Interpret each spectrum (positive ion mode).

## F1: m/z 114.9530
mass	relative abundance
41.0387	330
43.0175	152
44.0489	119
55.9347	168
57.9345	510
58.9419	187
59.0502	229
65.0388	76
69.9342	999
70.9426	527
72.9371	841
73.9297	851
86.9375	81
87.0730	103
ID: Reads as inorganic or metal-containing ion.

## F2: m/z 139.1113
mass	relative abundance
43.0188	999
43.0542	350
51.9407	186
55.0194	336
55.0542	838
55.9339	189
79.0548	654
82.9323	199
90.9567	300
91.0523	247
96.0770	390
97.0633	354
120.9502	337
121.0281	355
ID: Composition C9H15O+; not identified further. Much of the strong signal is not assigned to this ion.

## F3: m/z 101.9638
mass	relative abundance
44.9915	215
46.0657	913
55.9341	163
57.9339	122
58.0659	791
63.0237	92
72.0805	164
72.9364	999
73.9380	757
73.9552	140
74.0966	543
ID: Formula: undetermined. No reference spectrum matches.

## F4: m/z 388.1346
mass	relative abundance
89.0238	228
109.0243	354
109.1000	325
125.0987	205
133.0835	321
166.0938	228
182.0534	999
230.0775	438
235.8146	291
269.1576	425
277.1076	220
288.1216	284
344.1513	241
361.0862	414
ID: Fragments with one fitting formula: 89.0238 C3H5O3+. Formula: undetermined. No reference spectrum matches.

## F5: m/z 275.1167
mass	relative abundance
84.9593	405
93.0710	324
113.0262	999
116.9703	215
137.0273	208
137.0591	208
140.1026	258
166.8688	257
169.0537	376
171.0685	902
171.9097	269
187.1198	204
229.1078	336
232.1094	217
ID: Mass differences fit HNCO to 232.1094. Formula: undetermined. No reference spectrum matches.

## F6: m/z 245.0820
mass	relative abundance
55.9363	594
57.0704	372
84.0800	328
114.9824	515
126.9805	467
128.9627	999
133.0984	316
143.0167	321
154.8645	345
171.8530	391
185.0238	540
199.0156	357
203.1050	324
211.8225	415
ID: Fragments with one fitting formula: 57.0704 C4H9+. Formula: undetermined. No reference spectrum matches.

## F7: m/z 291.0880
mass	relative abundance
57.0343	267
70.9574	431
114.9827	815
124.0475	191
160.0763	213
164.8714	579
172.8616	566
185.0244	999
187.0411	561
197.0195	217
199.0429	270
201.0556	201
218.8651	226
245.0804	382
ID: Fragments with one fitting formula: 57.0343 C3H5O+. Formula: undetermined. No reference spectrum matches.

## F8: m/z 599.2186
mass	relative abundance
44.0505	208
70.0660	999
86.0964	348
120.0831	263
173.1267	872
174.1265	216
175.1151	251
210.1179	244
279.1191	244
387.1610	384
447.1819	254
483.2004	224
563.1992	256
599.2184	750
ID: Mass differences fit 2 H2O to 563.1992. Fragments with one fitting formula: 86.0964 C5H12N+, 70.0660 C4H8N+, 44.0505 C2H6N+. Formula: undetermined. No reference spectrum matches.

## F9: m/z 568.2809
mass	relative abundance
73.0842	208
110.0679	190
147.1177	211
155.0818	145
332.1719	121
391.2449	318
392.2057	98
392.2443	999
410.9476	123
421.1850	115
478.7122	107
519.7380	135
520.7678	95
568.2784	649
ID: Fragments with one fitting formula: 147.1177 C11H15+. Formula: undetermined. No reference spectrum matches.

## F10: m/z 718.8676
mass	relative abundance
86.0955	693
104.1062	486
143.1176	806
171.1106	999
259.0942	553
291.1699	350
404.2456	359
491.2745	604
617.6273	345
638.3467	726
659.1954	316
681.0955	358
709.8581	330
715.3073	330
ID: Fragments with one fitting formula: 104.1062 C5H14NO+, 86.0955 C5H12N+. Formula: undetermined. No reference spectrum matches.

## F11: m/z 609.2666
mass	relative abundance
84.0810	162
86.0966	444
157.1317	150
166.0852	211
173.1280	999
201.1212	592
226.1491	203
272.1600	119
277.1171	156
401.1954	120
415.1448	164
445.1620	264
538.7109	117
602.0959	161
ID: Fragments with one fitting formula: 86.0966 C5H12N+, 84.0810 C5H10N+. Formula: undetermined. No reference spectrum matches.

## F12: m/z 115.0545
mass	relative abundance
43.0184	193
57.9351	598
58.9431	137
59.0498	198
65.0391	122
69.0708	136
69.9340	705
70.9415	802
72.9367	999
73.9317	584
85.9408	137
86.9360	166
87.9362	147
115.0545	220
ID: Best ion formula, uncertain: C9H7+. This spectrum alone may not be enough to confirm it. Much of the strong signal is not assigned to this ion.

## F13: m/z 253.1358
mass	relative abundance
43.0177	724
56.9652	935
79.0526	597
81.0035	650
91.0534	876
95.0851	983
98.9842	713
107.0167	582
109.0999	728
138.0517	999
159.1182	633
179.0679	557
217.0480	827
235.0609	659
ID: Fragments with one fitting formula: 95.0851 C7H11+, 43.0177 C2H3O+. Formula: undetermined. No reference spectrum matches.

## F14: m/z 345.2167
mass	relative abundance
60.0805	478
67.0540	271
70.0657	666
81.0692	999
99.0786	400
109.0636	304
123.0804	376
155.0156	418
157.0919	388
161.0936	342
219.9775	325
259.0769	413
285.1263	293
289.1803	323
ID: Fragments with one fitting formula: 70.0657 C4H8N+, 67.0540 C5H7+, 60.0805 C3H10N+. Candidate ion formulas, none certain: C20H29N2O3+, score 0.17. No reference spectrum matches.

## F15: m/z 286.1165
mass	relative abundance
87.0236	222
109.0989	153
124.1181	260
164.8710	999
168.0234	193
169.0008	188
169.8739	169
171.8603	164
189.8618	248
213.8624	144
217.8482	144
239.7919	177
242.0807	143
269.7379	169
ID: Formula: undetermined. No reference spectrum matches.

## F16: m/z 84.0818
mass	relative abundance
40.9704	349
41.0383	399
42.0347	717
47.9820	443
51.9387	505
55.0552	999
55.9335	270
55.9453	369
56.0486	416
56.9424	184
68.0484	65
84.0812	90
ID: Mass differences fit C3H6 to 42.0347. Fragments with one fitting formula: 56.0486 C3H6N+, 55.0552 C4H7+, 42.0347 C2H4N+, 41.0383 C3H5+. Formula: undetermined. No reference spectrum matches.

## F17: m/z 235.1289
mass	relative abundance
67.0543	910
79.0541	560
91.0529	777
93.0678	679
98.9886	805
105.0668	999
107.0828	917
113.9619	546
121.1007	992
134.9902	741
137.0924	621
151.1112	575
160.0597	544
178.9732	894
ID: Fragments with one fitting formula: 121.1007 C9H13+, 79.0541 C6H7+, 67.0543 C5H7+. Formula: undetermined. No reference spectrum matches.

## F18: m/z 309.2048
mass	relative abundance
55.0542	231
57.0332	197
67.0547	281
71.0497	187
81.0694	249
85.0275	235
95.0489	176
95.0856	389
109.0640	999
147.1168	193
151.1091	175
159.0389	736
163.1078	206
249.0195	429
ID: Best ion formula, uncertain: C18H29O4+. This spectrum alone may not be enough to confirm it.

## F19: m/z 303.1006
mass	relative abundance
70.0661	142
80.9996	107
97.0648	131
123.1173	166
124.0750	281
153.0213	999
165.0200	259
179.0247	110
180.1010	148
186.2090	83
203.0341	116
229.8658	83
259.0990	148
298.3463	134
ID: Fragments with one fitting formula: 123.1173 C9H15+, 70.0661 C4H8N+. Candidate ion formulas, none certain: C12H19N2O5S+, score 0.13. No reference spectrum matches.

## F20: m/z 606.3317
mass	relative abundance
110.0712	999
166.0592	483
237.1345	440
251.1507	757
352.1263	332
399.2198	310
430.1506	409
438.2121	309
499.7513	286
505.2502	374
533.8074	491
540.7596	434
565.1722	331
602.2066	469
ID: Formula: undetermined. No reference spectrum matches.

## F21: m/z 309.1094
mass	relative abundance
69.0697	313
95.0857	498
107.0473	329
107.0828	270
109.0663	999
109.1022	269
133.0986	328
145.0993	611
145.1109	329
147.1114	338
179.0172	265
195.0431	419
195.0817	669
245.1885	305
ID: Best ion formula, uncertain: C17H18NaO4+.

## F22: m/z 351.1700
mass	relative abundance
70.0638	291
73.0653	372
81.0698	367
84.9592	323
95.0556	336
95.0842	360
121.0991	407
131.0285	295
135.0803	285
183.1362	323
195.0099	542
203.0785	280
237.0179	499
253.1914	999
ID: Mass differences fit H3PO4 to 253.1914. Fragments with one fitting formula: 81.0698 C6H9+, 73.0653 C4H9O+, 70.0638 C4H8N+. Formula: undetermined. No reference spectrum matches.

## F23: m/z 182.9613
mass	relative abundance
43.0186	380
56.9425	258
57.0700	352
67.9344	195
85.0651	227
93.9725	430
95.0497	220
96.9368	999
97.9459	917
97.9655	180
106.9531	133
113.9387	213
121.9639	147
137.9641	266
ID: Fragments with one fitting formula: 43.0186 C2H3O+. Formula: undetermined. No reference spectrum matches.

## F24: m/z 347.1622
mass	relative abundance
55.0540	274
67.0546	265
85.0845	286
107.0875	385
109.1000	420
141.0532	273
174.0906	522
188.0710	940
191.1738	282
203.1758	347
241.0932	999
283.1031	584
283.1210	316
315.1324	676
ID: Fragments with one fitting formula: 67.0546 C5H7+, 55.0540 C4H7+. Formula: undetermined. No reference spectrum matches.

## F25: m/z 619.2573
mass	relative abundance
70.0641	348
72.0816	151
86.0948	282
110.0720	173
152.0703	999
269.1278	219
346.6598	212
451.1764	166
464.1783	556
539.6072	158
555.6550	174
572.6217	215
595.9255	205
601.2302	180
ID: Fragments with one fitting formula: 72.0816 C4H10N+, 70.0641 C4H8N+. Formula: undetermined. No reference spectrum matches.

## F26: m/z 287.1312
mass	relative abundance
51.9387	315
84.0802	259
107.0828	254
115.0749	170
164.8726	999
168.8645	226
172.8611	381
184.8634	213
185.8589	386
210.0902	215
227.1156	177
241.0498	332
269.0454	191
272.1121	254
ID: Fragments with one fitting formula: 84.0802 C5H10N+. Formula: undetermined. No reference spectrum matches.

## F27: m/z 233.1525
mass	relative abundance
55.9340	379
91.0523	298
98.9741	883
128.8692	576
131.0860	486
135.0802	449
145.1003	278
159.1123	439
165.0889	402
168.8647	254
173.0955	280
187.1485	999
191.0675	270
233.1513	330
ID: Best ion formula, uncertain: C15H21O2+. Much of the strong signal is not assigned to this ion.

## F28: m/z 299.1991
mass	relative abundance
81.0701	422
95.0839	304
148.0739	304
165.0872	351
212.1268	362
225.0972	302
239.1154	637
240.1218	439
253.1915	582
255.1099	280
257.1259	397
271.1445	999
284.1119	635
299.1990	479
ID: Fragments with one fitting formula: 81.0701 C6H9+. Formula: undetermined. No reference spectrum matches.

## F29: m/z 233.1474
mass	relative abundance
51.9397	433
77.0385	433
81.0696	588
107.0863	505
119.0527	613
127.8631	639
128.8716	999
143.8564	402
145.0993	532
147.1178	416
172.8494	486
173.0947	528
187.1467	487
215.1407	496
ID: Fragments with one fitting formula: 81.0696 C6H9+. Formula: undetermined. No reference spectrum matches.

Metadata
Organism: Homo sapiens
MS platform: 6545 Q-TOF LC/MS
Study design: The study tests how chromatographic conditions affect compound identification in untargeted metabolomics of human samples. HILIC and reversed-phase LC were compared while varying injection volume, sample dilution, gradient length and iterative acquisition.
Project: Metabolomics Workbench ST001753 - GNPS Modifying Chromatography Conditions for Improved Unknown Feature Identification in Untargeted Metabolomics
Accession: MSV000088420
